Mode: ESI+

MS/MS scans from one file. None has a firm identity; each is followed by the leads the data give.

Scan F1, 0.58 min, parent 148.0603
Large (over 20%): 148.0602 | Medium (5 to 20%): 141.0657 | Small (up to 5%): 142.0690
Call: Composition C5H10NO4+; not identified further. A better scan would help confirm this.

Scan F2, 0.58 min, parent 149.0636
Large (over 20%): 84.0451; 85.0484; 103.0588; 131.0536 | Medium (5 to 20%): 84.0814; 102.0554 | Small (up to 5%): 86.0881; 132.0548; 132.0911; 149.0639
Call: Composition C5H10NO4+; not identified further. The selected precursor is its M+1 isotope peak.

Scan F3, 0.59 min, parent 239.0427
Large (over 20%): 95.0610 [C5H7N2+ loss of CH5O6P]; 123.0556 [C6H7N2O+ loss of H5O5P]; 141.0660 [C6H9N2O2+ loss of H3PO4] | Medium (5 to 20%): 97.0402 [C4H5N2O+ loss of C2H7O5P]; 111.0558 [C5H7N2O+ loss of CH5O5P]; 191.0218 [C5H8N2O4P+ loss of CH4O2]; 221.0324 [C6H10N2O5P+ loss of H2O]; 239.0430 [precursor]
Call: Tentatively 1-(Imidazol-4-yl)glycerol 3-phosphate, O=P(O)(O)OCC(O)C(O)c1c[nH]cn1 (C6H11N2O6P, [M+H]+). (p = 0.54).
Possible structures for C6H11N2O6P [M+H]+ (probability): 1-(Imidazol-4-yl)glycerol 3-phosphate, O=P(O)(O)OCC(O)C(O)c1c[nH]cn1 54%; O=P(O)(O)OC(CO)C(O)c1cnc[nH]1 (in silico) 5%; none of these 41%

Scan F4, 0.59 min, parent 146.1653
Large (over 20%): 72.0817 [C4H10N+ from *CCCCN]; 112.1126 | Medium (5 to 20%): 75.0924 [C3H11N2+ loss of C4H9N]; 84.0813; 100.0762; 115.0257; 128.0336; 129.1394 [C7H17N2+ loss of NH3] | Small (up to 5%): 58.0661 [C3H8N+ loss of C4H12N2]; 82.0657
Call: Likely spermidine, NCCCCNCCCN (C7H19N3, [M+H]+). Class: Organonitrogen compounds. (p = 0.89).
Possible structures for C7H19N3 [M+H]+ (probability): spermidine, NCCCCNCCCN 89%; none of these 11%

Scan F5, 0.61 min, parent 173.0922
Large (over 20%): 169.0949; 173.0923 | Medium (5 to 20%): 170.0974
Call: Composition C7H13N2O3+; not identified further. A better scan would help confirm this.

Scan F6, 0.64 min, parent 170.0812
Large (over 20%): 134.0602 [C8H8NO+ loss of 2 H2O]; 136.0619; 152.0707 [C8H10NO2+ loss of H2O] | Medium (5 to 20%): 56.0504 [C3H6N+ loss of C5H6O3]; 72.0816 [C4H10N+ loss of C4H2O3]; 170.0813 [precursor] | Small (up to 5%): 88.0221; 92.0500; 139.0453; 140.0531
Call: Likely pyridoxine, Cc1ncc(CO)c(CO)c1O (C8H11NO3, [M+H]+). Class: Pyridines and derivatives. (p = 0.87).
Possible structures for C8H11NO3 [M+H]+ (probability): pyridoxine, Cc1ncc(CO)c(CO)c1O 87%; none of these 13%

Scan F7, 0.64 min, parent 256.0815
Large (over 20%): 124.0397 [C6H6NO2+ from *[n+]1cccc(C(=O)[O-])c1] | Small (up to 5%): 57.0345; 73.0292; 85.0291; 115.0395; 133.0499 [C5H9O4+ from *C1OC(CO)C(O)C1O]
Call: Likely ribosylnicotinic acid, O=C([O-])c1ccc[n+](C2OC(CO)C(O)C2O)c1 (C11H14NO6, [M]+). (p = 0.83).
Possible structures for C11H13NO6 [M]+ (probability): ribosylnicotinic acid, O=C([O-])c1ccc[n+](C2OC(CO)C(O)C2O)c1 83%; none of these 17%

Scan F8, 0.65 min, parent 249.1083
Large (over 20%): 74.0608 [C3H8NO+ loss of C6H9NO5]; 84.0451 [C4H6NO+ loss of C5H11NO5]; 102.0555 [C4H8NO2+ from *CCC(N)C(=O)O]; 120.0659 [C4H10NO3+ from *NC(C(=O)O)C(C)O]; 231.0977 [C9H15N2O5+ loss of H2O] | Medium (5 to 20%): 56.0504 [C3H6N+ loss of C6H11NO6]; 130.0502 [C5H8NO3+ from *C(=O)CCC(N)C(=O)O]; 140.0707 [C7H10NO2+ loss of C2H7NO4]; 185.0924 [C8H13N2O3+ loss of CH2O2 + H2O]; 186.0764 [C8H12NO4+ loss of CH5NO2]; 232.0821 [C9H14NO6+ loss of NH3]; 249.1083 [precursor]
Call: Likely gamma-glutamylthreonine, CC(O)C(NC(=O)CCC(N)C(=O)O)C(=O)O (C9H16N2O6, [M+H]+). Class: Carboxylic acids and derivatives. (p = 0.77).
Possible structures for C9H16N2O6 [M+H]+ (probability): gamma-glutamylthreonine, CC(O)C(NC(=O)CCC(N)C(=O)O)C(=O)O 77%; none of these 23%

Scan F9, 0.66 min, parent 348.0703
Large (over 20%): 136.0620 [C5H6N5+] | Medium (5 to 20%): 97.0290 [C5H5O2+]; 348.0708 [precursor]
Call: Tentatively adenosine 5'-monophosphate, Nc1ncnc2c1ncn2C1OC(COP(=O)(O)O)C(O)C1O or a related isomer (C10H14N5O7P, [M+H]+). (p = 0.60).
Possible structures for C10H14N5O7P [M+H]+ (probability): adenosine 5'-monophosphate, Nc1ncnc2c1ncn2C1OC(COP(=O)(O)O)C(O)C1O 38%; 2'-Adenylic acid, Nc1ncnc2c1ncn2C1OC(CO)C(O)C1OP(=O)(O)O 7%; 3'-AMP, Nc1ncnc2c1ncn2C1OC(CO)C(OP(=O)(O)O)C1O 5%; none of these 50%

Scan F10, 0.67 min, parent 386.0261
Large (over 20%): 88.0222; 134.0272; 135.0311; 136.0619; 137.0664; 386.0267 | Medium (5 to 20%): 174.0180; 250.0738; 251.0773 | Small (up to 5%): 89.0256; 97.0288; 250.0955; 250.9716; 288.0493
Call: Best ion formula, uncertain: C10H14KN5O7P+. Another ion of the same compound would help confirm this.

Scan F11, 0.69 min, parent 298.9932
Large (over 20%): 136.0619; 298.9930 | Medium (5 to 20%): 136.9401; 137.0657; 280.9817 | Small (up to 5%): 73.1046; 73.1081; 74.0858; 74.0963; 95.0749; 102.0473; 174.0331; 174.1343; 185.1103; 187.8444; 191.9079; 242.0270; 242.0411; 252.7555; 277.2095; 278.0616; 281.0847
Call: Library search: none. No formula scored well. Neutral losses: C6H10O5 to 136.9401. Low-mass fragments fit 74.0963 C4H12N+.

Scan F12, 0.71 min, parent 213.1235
Large (over 20%): 70.0660 [C4H8N+ loss of C6H9NO3]; 116.0710 [C5H10NO2+ loss of C5H7NO]; 213.1236 [precursor]
Call: Tentatively Pro-Pro, O=C(O)C1CCCN1C(=O)C1CCCN1 or a related isomer (C10H16N2O3, [M+H]+). Class: Carboxylic acids and derivatives. (p = 0.68).
Possible structures for C10H16N2O3 [M+H]+ (probability): Pro-Pro, O=C(O)C1CCCN1C(=O)C1CCCN1 68%; none of these 32%

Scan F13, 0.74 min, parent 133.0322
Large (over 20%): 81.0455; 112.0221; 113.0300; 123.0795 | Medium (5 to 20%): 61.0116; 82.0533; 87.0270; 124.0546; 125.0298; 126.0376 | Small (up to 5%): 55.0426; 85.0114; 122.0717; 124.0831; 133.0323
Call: Best ion formula, uncertain: C5H9O2S+. This spectrum alone may not be enough to confirm it. Some main peaks are unassigned, so the spectrum may be mixed.

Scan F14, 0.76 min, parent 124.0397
Large (over 20%): 124.0399 [precursor] | Medium (5 to 20%): 80.0504 [C5H6N+ loss of CO2]; 96.0452 [C5H6NO+ loss of CO] | Small (up to 5%): 78.0347 [C5H4N+ loss of CH2O2]
Call: Likely nicotinic acid, O=C(O)c1cccnc1 (C6H5NO2, [M+H]+). Class: Pyridines and derivatives. (p = 0.86).
Possible structures for C6H5NO2 [M+H]+ (probability): nicotinic acid, O=C(O)c1cccnc1 86%; none of these 14%

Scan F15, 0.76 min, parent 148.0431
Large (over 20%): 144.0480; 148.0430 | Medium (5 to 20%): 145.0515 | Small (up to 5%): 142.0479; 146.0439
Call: Composition C5H10NO2S+; not identified further. A better scan would help confirm this.

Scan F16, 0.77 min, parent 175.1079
Large (over 20%): 60.0565; 70.0660 [C4H8N+ loss of C3H7NO3]; 72.0816 [C4H10N+ loss of C3H5NO3]; 116.0710 [C5H10NO2+ loss of C2H5NO]; 130.0977; 158.0926 | Medium (5 to 20%): 112.0874; 118.0867 [C5H12NO2+ loss of C2H3NO]; 129.1026 [C6H13N2O+ loss of CH2O2] | Small (up to 5%): 157.1087
Call: Tentatively Gly-Val, CC(C)C(NC(=O)CN)C(=O)O or a related isomer (C7H14N2O3, [M+H]+). (p = 0.50).
Possible structures for C7H14N2O3 [M+H]+ (probability): Gly-Val, CC(C)C(NC(=O)CN)C(=O)O 50%; none of these 50%

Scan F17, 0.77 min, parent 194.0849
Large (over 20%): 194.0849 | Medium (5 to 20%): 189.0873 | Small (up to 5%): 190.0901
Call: Composition C7H16NO3S+; not identified further. A better scan would help confirm this.

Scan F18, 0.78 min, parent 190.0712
Large (over 20%): 56.0505 [C3H6N+ loss of C4H6O5]; 98.0608 [C5H8NO+ loss of C2H4O4]; 100.0400 [C4H6NO2+ loss of C3H6O3]; 102.0557 [C4H8NO2+ loss of C3H4O3]; 127.0953; 144.0659 [C6H10NO3+ loss of CH2O2]; 146.0453 [C5H8NO4+ loss of C2H4O] | Medium (5 to 20%): 70.0660 [C4H8N+ loss of C3H4O5]; 72.0453 [C3H6NO+ loss of C4H6O4]; 74.0609 [C3H8NO+ loss of C4H4O4]; 82.0297 [C4H4NO+ loss of C3H8O4]; 84.0816 [C5H10N+ loss of C2H2O5]; 85.0850; 126.0919; 128.0346 [C5H6NO3+ loss of C2H6O2]; 172.0599; 190.0712 [precursor] | Small (up to 5%): 57.0345; 84.0454; 126.0553
Call: Likely formula C7H11NO5 ([M+H]+, ion C7H12NO5+). Class: Carboxylic acids and derivatives. (p = 0.90)

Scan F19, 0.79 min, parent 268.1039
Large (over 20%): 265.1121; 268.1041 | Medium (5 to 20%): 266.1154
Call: Composition C10H14N5O4+; not identified further. A better scan would help confirm this. Some main peaks are unassigned, so the spectrum may be mixed.

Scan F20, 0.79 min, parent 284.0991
Large (over 20%): 152.0570 [C5H6N5O+ loss of C5H8O4]
Call: Tentatively Guanosine, Nc1nc2c(ncn2C2OC(CO)C(O)C2O)c(=O)[nH]1 or a related isomer (C10H13N5O5, [M+H]+). (p = 0.52).
Possible structures for C10H13N5O5 [M+H]+ (probability): Guanosine, Nc1nc2c(ncn2C2OC(CO)C(O)C2O)c(=O)[nH]1 9%; Nc1[nH]c(=O)nc2c1ncn2C1(O)C(O)COC1CO 4%; none of these 87%

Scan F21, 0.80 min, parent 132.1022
Large (over 20%): 86.0972 [C5H12N+ loss of CH2O2] | Medium (5 to 20%): 69.0708 [C5H9+ loss of CH5NO2]
Call: Tentatively Isoleucine, CCC(C)C(N)C(=O)O or a related isomer (C6H13NO2, [M+H]+). Class: Carboxylic acids and derivatives. (p = 0.53).
Possible structures for C6H13NO2 [M+H]+ (probability): Isoleucine, CCC(C)C(N)C(=O)O 53%; Leucine, CC(C)CC(N)C(=O)O 9%; Norleucine, CCCCC(N)C(=O)O 3%; none of these 35%

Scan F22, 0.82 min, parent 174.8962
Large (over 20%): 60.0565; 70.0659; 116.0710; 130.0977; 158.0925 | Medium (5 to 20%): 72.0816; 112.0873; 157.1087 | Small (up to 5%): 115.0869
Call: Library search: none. No formula scored well.
